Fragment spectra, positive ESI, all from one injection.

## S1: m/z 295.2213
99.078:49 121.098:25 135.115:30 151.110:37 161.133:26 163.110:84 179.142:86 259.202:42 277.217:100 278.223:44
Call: Precursor loses 2 H2O to 259.202. RT 5.0 min.

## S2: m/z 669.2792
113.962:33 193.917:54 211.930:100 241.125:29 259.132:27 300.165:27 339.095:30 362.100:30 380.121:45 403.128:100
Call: No annotation. RT 5.2 min.

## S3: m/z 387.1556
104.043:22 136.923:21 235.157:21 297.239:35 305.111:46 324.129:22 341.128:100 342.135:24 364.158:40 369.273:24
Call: Precursor loses CH3NO to 342.135. RT 5.2 min.

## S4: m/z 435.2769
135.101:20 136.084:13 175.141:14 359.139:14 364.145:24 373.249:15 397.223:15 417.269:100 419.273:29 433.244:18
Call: Precursor loses H2O to 417.269. Small ions: 135.101 C6H15O3+. RT 5.2 min.

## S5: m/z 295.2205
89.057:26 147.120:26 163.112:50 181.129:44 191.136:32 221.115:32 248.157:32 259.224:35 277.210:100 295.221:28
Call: Precursor loses H2O to 277.210. RT 5.1 min.

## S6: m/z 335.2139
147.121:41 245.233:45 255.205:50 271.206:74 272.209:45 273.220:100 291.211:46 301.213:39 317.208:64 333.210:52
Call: Best ion formula, uncertain: C20H29O4+. The selected precursor is its M+2 isotope peak. RT 5.1 min.

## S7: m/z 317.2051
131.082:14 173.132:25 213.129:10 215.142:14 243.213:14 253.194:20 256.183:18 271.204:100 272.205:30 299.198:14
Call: Tentative formulas, best first: C15H29N2O5+, score 0.49; C18H30NaO3+, score 0.09. RT 5.2 min.

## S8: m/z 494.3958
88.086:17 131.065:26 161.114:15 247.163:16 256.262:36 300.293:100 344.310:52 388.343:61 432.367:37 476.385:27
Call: Precursor loses H2O to 476.385. Small ions: 88.086 C3H10N3+. RT 5.0 min.

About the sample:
Organism: Homo sapiens
Instrument: maXis
Preparation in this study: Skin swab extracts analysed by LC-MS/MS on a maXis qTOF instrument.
Material: skin swab extract
Study: skin swabs
